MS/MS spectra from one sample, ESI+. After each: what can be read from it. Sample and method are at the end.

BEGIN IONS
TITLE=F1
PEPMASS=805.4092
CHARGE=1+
159.0912 3 C10H11N2+
201.1224 2 C9H17N2O3+
316.1267 3
332.2198 3
456.1829 2
470.2232 2
474.1993 2
475.1909 2
490.2837 3
543.2208 2
561.2290 4 C25H33N6O9+
638.2888 2 C30H44N3O12+
656.3018 10 C31H42N7O9+
674.3132 16
675.3117 2
787.3840 2
800.3619 2
805.4080 100 precursor
END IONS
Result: Tentatively CC(C)CC(NC(=O)C(C)NC(=O)C(CO)NC(=O)C(CC(C)C)NC(=O)C(Cc1c[nH]c2ccccc12)NC(=O)C(CCC(=O)O)NC(=O)C(N)CO)C(=O)O or a related isomer (C37H56N8O12, [M+H]+).

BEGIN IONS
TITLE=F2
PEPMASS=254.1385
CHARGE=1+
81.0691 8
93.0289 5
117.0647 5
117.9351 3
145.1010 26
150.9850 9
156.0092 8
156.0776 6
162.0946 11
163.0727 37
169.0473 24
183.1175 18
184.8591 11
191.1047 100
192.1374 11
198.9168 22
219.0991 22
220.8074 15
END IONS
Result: Best ion formula, uncertain: C13H20NO4+. Much of the strong signal is not assigned to this ion.

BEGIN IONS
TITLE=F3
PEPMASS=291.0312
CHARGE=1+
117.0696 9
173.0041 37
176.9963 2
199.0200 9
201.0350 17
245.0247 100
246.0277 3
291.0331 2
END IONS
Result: Precursor loses CH2O2 to 245.0247. Fragments with one fitting formula: 117.0696 C9H9+. No formula scored well. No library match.

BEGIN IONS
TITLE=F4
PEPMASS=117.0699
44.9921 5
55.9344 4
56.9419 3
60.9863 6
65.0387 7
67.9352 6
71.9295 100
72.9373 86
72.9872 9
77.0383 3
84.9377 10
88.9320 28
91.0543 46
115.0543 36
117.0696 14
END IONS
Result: Best ion formula, uncertain: C9H9+. This spectrum alone may not be enough to confirm it. Much of the strong signal is not assigned to this ion.

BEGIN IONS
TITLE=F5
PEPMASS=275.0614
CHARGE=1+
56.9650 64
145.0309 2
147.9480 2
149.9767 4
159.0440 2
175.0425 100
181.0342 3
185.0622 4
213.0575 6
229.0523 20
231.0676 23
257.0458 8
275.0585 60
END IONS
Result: Probably not a sample metabolite as such: calcium adduct ion, CaC13H16N2Cl+.

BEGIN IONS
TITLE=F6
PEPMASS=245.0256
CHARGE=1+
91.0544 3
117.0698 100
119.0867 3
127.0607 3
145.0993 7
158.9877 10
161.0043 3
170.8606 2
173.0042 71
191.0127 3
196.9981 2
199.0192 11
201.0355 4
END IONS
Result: Precursor loses CH2O2 to 199.0192. No formula scored well. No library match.

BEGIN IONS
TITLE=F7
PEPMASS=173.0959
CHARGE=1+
55.0179 10 C3H3O+
84.9956 8
91.0554 10
105.0704 6 C8H9+ (loss of C4H4O)
106.9536 10
115.0544 10 C9H7+ (loss of C3H6O)
117.0700 100 C9H9+ (loss of C3H4O)
122.9668 4
127.0526 3
128.0647 5
130.0771 13 C10H10+•
145.0656 8
145.0993 7
153.0682 16
155.0830 16
157.0648 4
158.0719 24 C11H10O+•
173.0969 12 precursor
END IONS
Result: Best ion formula, uncertain: C12H13O+. This spectrum alone may not be enough to confirm it.

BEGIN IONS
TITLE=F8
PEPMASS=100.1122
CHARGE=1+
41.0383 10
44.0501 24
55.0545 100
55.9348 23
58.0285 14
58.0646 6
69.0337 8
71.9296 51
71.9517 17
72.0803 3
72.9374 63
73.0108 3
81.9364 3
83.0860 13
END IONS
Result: Ion C6H14N+, likely [M+H]+ of C6H13N; structure open.

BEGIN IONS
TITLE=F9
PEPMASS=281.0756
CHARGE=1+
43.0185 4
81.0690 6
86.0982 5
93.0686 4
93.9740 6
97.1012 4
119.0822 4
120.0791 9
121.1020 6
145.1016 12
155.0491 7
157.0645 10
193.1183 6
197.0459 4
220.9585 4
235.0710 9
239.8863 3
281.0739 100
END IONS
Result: Fragments with one fitting formula: 81.0690 C6H9+. No formula scored well. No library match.

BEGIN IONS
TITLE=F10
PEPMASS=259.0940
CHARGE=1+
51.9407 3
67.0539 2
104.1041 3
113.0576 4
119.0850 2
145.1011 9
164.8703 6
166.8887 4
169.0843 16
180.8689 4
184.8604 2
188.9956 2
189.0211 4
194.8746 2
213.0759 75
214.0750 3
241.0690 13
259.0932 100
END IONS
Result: Fragments with one fitting formula: 145.1011 C11H13+. No formula scored well. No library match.

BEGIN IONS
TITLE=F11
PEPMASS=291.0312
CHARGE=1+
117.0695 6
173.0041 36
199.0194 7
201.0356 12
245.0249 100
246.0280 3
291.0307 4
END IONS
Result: Precursor loses CH2O2 to 245.0249. Fragments with one fitting formula: 117.0695 C9H9+. No formula scored well. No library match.

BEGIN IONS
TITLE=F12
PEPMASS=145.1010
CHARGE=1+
41.0389 11 C3H5+
55.9346 7
55.9811 6
56.9404 7
57.9345 20
71.9290 32
72.9365 16
84.9432 22
91.0541 38 C7H7+ (loss of C4H6)
99.0451 5
105.0696 10 C8H9+ (loss of C3H4)
115.0538 60 C9H7+ (loss of C2H6)
116.0617 18 C9H8+•
117.0695 100 C9H9+ (loss of C2H4)
129.0714 15
130.0777 15 C10H10+•
143.0783 8
145.1003 14 precursor
END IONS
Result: Best ion formula, uncertain: C11H13+. This spectrum alone may not be enough to confirm it.

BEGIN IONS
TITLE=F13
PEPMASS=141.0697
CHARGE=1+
55.9455 3
56.9428 5
67.9353 12
68.9475 2
115.0538 70 C9H7+ (loss of C2H2)
122.9475 2
141.0694 100 precursor
END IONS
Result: Best ion formula, uncertain: C11H9+.
Possible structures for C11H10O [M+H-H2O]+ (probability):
0.36 1-naphthalenemethanol, OCc1cccc2ccccc12
0.09 2-naphthalenemethanol, OCc1ccc2ccccc2c1
0.55 none of these

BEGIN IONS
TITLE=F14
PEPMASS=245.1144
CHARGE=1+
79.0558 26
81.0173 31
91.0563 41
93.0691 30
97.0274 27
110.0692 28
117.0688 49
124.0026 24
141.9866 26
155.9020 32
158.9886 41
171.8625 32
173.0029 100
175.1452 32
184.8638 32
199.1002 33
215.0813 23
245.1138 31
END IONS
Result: Fragments with one fitting formula: 93.0691 C7H9+. No formula scored well. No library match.

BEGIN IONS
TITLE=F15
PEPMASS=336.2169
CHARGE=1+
42.0340 3
55.0537 2
60.0810 12 C3H10N+
83.0829 2
85.0286 100 C4H5O2+
91.0533 5 C7H7+
105.0692 4 C8H9+
119.0857 5 C9H11+
144.1027 9
145.1036 2
147.1162 21 C11H15+
157.0478 10
175.1106 7 C12H15O+
205.1609 3
242.8850 2
277.1407 15
295.0719 2
336.2159 26 precursor
END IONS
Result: A weak lead: CAR 12:4, C19H29NO4, [M+H]+.

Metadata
Sample origin: Homo sapiens
Acquired on: 6545 Q-TOF LC/MS
Dataset: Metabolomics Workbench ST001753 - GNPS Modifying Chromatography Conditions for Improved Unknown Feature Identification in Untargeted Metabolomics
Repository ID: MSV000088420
